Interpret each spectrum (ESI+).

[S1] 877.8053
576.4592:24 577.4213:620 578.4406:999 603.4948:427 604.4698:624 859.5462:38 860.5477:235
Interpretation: Best ion formula, uncertain: C55H106NO6+. The selected precursor is its M+1 isotope peak. Elutes at 2.4 min.

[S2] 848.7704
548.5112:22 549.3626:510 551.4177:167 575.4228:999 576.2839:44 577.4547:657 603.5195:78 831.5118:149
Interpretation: Best ion formula, uncertain: C53H102NO6+. This scan alone may not settle the call. Much of the strong signal is not assigned to this ion. Elutes at 2.5 min.

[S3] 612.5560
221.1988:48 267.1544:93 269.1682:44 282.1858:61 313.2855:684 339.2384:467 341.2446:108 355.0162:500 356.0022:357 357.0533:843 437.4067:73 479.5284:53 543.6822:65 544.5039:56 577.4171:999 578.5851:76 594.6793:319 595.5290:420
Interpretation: Precursor loses NH3 to 595.5290. Best ion formula, uncertain: C37H74NO5+. This scan alone may not settle the call. Much of the strong signal is not assigned to this ion. Elutes at 2.7 min.

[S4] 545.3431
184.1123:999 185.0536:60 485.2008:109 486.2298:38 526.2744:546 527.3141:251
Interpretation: Best ion formula, uncertain: C28H51NO7P+. The selected precursor is its M+1 isotope peak. Estimated probability 0.74. Elutes at 3.9 min.

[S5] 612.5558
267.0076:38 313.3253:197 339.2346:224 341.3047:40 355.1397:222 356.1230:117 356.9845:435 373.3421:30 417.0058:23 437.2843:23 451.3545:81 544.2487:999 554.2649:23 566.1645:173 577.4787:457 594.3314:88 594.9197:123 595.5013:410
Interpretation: Best ion formula, uncertain: C37H74NO5+. Much of the strong signal is not assigned to this ion. Elutes at 4.2 min.

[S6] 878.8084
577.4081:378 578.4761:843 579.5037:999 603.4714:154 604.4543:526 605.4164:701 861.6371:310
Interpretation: Best ion formula, uncertain: C55H106NO6+. The selected precursor is its M+2 isotope peak. Elutes at 4.2 min.

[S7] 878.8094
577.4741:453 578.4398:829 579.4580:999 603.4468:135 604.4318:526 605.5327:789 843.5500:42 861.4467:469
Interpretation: Best ion formula, uncertain: C55H106NO6+. The selected precursor is its M+2 isotope peak. Estimated probability 0.54. Elutes at 4.4 min.

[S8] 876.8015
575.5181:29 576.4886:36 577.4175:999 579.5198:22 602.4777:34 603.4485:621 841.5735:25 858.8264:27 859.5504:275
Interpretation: Best ion formula, uncertain: C55H106NO6+. This scan alone may not settle the call. Much of the strong signal is not assigned to this ion. Elutes at 4.5 min.

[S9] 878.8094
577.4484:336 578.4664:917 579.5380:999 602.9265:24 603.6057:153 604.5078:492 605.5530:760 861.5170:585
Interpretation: Fragment formulas: 605.5530 C39H73O4+, 603.6057 C41H79O2+, 579.5380 C37H71O4+. Ion C55H108NO6+, likely [M+NH4]+ of C55H104O6; structure open. Much of the strong signal is not assigned to this ion. Elutes at 4.7 min.

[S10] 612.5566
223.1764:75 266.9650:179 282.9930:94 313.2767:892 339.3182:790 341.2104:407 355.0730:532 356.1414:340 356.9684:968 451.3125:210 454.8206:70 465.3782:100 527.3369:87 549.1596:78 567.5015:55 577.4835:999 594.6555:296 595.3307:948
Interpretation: Best ion formula, uncertain: C37H74NO5+. Much of the strong signal is not assigned to this ion. Elutes at 5.3 min.

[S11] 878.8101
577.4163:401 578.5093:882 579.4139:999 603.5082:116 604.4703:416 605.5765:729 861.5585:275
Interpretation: Best ion formula, uncertain: C55H106NO6+. The selected precursor is its M+2 isotope peak. Elutes at 5.8 min.

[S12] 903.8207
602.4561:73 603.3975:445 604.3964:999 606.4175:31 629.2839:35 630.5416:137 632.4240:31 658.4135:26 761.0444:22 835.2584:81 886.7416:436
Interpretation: Best ion formula, uncertain: C57H108NO6+. The selected precursor is its M+1 isotope peak. Elutes at 6.2 min.

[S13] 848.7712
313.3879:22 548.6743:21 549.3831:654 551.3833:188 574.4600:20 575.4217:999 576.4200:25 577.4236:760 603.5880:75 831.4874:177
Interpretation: Best ion formula, uncertain: C53H102NO6+. This scan alone may not settle the call. Much of the strong signal is not assigned to this ion. Elutes at 6.2 min.

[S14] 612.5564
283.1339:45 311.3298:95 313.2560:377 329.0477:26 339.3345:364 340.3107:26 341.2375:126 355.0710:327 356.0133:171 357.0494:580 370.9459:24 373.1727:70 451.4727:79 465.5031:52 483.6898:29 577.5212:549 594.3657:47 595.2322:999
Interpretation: Precursor loses H2O + NH3 to 577.5212. Best ion formula, uncertain: C37H74NO5+. Much of the strong signal is not assigned to this ion. Elutes at 6.5 min.

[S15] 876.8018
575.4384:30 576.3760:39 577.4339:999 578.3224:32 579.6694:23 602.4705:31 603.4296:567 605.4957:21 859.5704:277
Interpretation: Best ion formula, uncertain: C55H106NO6+. This scan alone may not settle the call. Much of the strong signal is not assigned to this ion. Elutes at 6.8 min.

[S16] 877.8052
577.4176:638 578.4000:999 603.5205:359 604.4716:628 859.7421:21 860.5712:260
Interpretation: Best ion formula, uncertain: C55H106NO6+. The selected precursor is its M+1 isotope peak. Elutes at 6.9 min.

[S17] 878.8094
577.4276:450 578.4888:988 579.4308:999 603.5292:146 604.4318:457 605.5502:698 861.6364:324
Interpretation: Best ion formula, uncertain: C55H108NO6+. This scan alone may not settle the call. Much of the strong signal is not assigned to this ion. Elutes at 7.0 min.

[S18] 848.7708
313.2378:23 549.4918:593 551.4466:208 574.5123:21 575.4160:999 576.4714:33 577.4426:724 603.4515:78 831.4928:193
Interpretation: Best ion formula, uncertain: C53H102NO6+. Much of the strong signal is not assigned to this ion. Elutes at 7.3 min.

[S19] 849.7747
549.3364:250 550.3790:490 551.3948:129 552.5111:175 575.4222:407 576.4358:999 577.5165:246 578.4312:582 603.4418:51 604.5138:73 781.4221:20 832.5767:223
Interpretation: Best ion formula, uncertain: C53H102NO6+. The selected precursor is its M+1 isotope peak. Elutes at 7.5 min.

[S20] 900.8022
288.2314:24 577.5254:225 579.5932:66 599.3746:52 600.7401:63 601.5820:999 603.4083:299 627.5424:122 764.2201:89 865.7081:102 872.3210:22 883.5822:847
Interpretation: Ion C57H106NO6+, likely [M+NH4]+ of C57H102O6; structure open. Elutes at 7.6 min.

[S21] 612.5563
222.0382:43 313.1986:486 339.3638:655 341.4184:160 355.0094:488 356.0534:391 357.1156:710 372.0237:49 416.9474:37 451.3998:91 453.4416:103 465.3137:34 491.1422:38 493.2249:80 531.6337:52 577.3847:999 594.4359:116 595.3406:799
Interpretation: Best ion formula, uncertain: C37H74NO5+. This scan alone may not settle the call. Much of the strong signal is not assigned to this ion. Elutes at 7.6 min.

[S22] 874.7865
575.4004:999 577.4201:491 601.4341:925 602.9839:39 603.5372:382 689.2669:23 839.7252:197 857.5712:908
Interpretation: Best ion formula, uncertain: C55H104NO6+. Much of the strong signal is not assigned to this ion. Elutes at 8.0 min.

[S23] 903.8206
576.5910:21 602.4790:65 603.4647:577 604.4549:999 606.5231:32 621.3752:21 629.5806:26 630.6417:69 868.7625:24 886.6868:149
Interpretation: Best ion formula, uncertain: C57H108NO6+. The selected precursor is its M+1 isotope peak. Elutes at 8.3 min.

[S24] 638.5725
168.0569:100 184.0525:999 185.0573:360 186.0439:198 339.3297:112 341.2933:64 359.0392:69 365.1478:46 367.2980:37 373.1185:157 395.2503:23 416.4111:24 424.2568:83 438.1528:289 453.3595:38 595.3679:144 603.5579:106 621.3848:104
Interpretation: Best ion formula, uncertain: C39H76NO5+. This scan alone may not settle the call. Much of the strong signal is not assigned to this ion. Elutes at 8.7 min.

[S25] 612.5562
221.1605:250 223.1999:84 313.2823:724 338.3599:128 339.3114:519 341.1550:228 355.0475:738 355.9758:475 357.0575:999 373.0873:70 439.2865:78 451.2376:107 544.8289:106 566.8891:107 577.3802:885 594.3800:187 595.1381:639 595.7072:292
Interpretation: Best ion formula, uncertain: C37H74NO5+. Much of the strong signal is not assigned to this ion. Elutes at 8.8 min.

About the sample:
Organism: Mus musculus
MS platform: LTQ-FT Thermo Scientific
This injection: material: hepatocyte lipid droplets; genotype: wild type; method: phospholipid positive mode LC-MS, FT-ICR; treatment: fed high-fat diet
Project: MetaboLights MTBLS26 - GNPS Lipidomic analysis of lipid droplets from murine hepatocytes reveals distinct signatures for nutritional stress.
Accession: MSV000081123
